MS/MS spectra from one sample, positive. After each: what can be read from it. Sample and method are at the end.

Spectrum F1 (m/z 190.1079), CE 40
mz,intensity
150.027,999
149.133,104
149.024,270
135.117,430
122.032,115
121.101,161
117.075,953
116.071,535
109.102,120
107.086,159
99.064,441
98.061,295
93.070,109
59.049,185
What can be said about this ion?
Ion formula probably C8H16NO4+. Much of the strong signal is not assigned to this ion. RT = 25.2 min

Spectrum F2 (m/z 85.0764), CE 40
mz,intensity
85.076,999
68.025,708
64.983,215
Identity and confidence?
Ion formula C4H9N2+; adduct and structure open. Possibly formed in the source. The spectrum may be mixed. RT = 25.2 min

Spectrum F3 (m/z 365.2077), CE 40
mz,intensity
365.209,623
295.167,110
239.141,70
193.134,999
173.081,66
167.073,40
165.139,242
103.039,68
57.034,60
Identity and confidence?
Low-mass fragments fit 173.081 C8H13O4+, 165.139 C10H17N2+, 103.039 C4H7O3+, 57.034 C3H5O+. Tentative formulas, best first: C19H29N2O5+ (85% of fragment height). If right, neutral C19H28N2O5, [M+H]+. RT = 25.5 min

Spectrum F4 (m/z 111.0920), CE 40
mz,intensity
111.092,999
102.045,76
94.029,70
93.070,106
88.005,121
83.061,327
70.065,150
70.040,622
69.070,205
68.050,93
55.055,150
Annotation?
Neutral losses: C2H4 to 83.061. Ion formula C6H11N2+; adduct and structure open. The spectrum may be mixed. RT = 25.7 min

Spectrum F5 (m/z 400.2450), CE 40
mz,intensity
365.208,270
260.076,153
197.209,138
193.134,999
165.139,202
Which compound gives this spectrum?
Neutral losses: H2O + NH3 to 365.208. Ion formula probably C19H34N3O6+. Estimated probability 0.62. RT = 25.1 min

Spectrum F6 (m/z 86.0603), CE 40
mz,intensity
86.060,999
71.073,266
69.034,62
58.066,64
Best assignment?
Neutral losses: NH3 to 69.034, CO to 58.066. Likely formula C4H7NO ([M+H]+, ion C4H8NO+). RT = 25.6 min

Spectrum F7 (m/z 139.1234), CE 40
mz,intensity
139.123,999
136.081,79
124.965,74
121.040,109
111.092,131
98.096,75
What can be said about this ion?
Neutral losses: C2H4 to 111.092. Ion formula C8H15N2+; adduct and structure open. The spectrum may be mixed. RT = 25.2 min

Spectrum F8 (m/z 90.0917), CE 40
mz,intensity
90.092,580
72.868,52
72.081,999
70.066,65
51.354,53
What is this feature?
Neutral losses: H2O to 72.081. Ion formula C4H12NO+; adduct and structure open. Possibly formed in the source. Estimated probability 1.00. RT = 25.7 min

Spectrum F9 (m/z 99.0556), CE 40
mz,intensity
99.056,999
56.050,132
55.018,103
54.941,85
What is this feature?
Neutral losses: HNCO to 56.050. Likely formula C4H6N2O ([M+H]+, ion C4H7N2O+). Estimated probability 0.74. The spectrum may be mixed. RT = 25.6 min

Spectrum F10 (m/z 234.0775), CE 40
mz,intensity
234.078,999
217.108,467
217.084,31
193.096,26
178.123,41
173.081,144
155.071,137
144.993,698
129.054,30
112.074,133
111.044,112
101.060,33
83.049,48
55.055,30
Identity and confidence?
Likely formula C7H17NO4S ([M+Na]+, ion C7H17NNaO4S+). Estimated probability 0.74. RT = 25.1 min.
Ranked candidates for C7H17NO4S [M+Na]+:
  C[N+](C)(CCO)CCCS(=O)(=O)[O-] (0.35)
  not listed (0.65)

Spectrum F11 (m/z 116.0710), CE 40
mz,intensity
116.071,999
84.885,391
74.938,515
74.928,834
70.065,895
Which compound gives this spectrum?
Neutral losses: CH2O2 to 70.065. Ion formula C5H10NO2+; adduct and structure open. RT = 25.5 min

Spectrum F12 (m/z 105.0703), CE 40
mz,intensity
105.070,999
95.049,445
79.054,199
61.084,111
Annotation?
Ion formula C8H9+; adduct and structure open. The spectrum may be mixed. RT = 25.2 min

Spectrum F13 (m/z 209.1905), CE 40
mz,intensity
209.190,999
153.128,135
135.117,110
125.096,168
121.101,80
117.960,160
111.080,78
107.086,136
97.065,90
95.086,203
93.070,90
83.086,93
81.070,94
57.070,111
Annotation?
Neutral losses: C4H8 to 153.128. Ion formula C14H25O+; adduct and structure open. Estimated probability 1.00. RT = 25.2 min.
Ranked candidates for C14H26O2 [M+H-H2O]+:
  2,4,7,9-Tetramethyl-5-decyne-4,7-diol, CC(C)CC(C)(O)C#CC(C)(O)CC(C)C (0.30)
  not listed (0.70)

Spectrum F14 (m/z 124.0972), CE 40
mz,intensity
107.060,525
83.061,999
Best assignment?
Ion formula probably C4H14NO3+. This ion alone may not settle the call. RT = 25.3 min

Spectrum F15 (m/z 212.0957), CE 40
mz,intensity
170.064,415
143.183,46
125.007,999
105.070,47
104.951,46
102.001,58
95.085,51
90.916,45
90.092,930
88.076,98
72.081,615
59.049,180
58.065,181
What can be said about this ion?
Likely formula C7H17NO4S ([M+H]+, ion C7H18NO4S+). Class: Organic sulfonic acids and derivatives. Estimated probability 0.74. RT = 25.3 min.
Ranked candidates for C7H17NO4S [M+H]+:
  C[N+](C)(CCO)CCCS(=O)(=O)[O-] (0.34)
  CCN(CCO)CCCS(=O)(=O)O (in silico) (0.04)
  not listed (0.62)

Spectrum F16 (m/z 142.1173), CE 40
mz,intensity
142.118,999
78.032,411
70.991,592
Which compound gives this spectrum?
Ion formula probably C6H13N4+. The selected precursor is its M+1 isotope peak. The spectrum may be mixed. RT = 25.2 min

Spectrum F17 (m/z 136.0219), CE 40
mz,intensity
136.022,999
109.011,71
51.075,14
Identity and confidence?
Neutral losses: HCN to 109.011. Ion formula C7H6NS+; adduct and structure open. This scan alone may not settle the call. Estimated probability 0.90. The spectrum may be mixed. RT = 25.4 min

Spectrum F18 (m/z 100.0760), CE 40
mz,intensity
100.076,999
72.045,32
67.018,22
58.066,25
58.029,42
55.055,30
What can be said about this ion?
Neutral losses: C2H4 to 72.045, C2H2O to 58.066, C3H6 to 58.029, CH3NO to 55.055. Likely formula C5H9NO ([M+H]+, ion C5H10NO+). Estimated probability 0.74. RT = 25.6 min.
Ranked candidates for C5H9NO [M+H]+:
  alpha-Valerolactam, CCCC1NC1=O (0.37)
  1-propylaziridin-2-one, CCCN1CC1=O (0.06)
  2-iminopentanal, CCCC(=N)C=O (0.05)
  not listed (0.52)

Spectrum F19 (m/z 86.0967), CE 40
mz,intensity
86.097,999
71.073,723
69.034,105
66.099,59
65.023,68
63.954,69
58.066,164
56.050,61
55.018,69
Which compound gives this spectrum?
Ion formula C5H12N+; adduct and structure open. This scan alone may not settle the call. Estimated probability 0.98. The spectrum may be mixed. RT = 25.5 min.
Ranked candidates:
  n,n,n-trimethylethenaminium, C=C[N+](C)(C)C as [M]+ (0.26)
  2-ethyl-1-methylaziridine, CCC1CN1C as [M+H]+ (0.04)
  1,1-dimethylazetidin-1-ium, C[N+]1(C)CCC1 as [M]+ (0.03)
  not listed (0.67)

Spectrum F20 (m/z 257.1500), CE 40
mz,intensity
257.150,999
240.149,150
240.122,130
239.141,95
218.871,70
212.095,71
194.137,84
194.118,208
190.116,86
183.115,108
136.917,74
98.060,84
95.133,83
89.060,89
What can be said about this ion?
Ion formula probably C12H21N2O4+. This scan alone may not settle the call. RT = 25.3 min

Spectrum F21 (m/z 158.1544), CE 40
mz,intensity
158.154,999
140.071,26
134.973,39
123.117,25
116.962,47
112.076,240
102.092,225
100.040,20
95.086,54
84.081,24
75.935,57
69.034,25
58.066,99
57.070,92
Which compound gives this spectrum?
Neutral losses: H2O + NH3 to 123.117, C4H8 to 102.092. Ion formula probably C9H20NO+. Estimated probability 0.88. RT = 25.6 min

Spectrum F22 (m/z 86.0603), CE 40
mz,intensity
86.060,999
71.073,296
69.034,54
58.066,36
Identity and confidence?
Neutral losses: NH3 to 69.034, CO to 58.066. Likely formula C4H7NO ([M+H]+, ion C4H8NO+). RT = 25.2 min

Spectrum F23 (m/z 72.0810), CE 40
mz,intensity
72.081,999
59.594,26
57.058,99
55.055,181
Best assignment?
Neutral losses: NH3 to 55.055. Likely formula C4H9N ([M+H]+, ion C4H10N+). Estimated probability 0.92. RT = 25.6 min.
Ranked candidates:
  Pyrrolidine, C1CCNC1 as [M+H]+ (0.12)
  1-amino-2-methylpropan-2-ol, CC(C)(O)CN as [M+H-H2O]+ (0.05)
  not listed (0.83)

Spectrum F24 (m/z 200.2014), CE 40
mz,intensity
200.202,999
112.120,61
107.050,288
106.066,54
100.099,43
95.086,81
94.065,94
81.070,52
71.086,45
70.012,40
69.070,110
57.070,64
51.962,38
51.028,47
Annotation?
Ion formula C12H26NO+; adduct and structure open. The spectrum may be mixed. RT = 25.5 min

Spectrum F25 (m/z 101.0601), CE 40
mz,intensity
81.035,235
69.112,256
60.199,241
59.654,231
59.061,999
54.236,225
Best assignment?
Ion formula C5H9O2+; adduct and structure open. This scan alone may not settle the call. Much of the strong signal is not assigned to this ion. The spectrum may be mixed. RT = 25.6 min

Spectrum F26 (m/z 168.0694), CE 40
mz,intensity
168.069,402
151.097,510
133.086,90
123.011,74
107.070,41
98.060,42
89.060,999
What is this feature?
Low-mass fragments fit 89.060 C4H9O2+. The spectrum may be mixed. RT = 25.6 min

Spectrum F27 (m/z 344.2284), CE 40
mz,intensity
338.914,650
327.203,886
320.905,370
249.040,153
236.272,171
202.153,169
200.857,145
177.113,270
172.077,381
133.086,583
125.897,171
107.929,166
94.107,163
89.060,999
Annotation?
Neutral losses: NH3 to 327.203. [M+NH4]+ of C14H30O8; probably heptaethylene glycol, OCCOCCOCCOCCOCCOCCOCCO or a near isomer. Estimated probability 0.88. RT = 25.3 min.
Ranked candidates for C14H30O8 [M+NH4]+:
  heptaethylene glycol, OCCOCCOCCOCCOCCOCCOCCO (0.47)
  not listed (0.53)

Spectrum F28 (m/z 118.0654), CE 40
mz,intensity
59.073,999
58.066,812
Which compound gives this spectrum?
Ion formula C8H8N+; adduct and structure open. The spectrum may be mixed. RT = 25.1 min

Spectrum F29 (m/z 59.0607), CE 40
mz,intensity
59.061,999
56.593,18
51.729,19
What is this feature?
Ion formula C2H7N2+; adduct and structure open. Possibly formed in the source. RT = 25.5 min

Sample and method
Instrument: Thermo Q Exactive HF-X Orbitrap
Study design: Mice were infected intraperitoneally with Escherichia coli and serum was collected 48 hours later to study changes in microbial metabolites. Infected mice are compared with uninfected controls by non-targeted metabolomics.
Method: positive ion data-dependent MS/MS
Run type: pooled QC
Sample: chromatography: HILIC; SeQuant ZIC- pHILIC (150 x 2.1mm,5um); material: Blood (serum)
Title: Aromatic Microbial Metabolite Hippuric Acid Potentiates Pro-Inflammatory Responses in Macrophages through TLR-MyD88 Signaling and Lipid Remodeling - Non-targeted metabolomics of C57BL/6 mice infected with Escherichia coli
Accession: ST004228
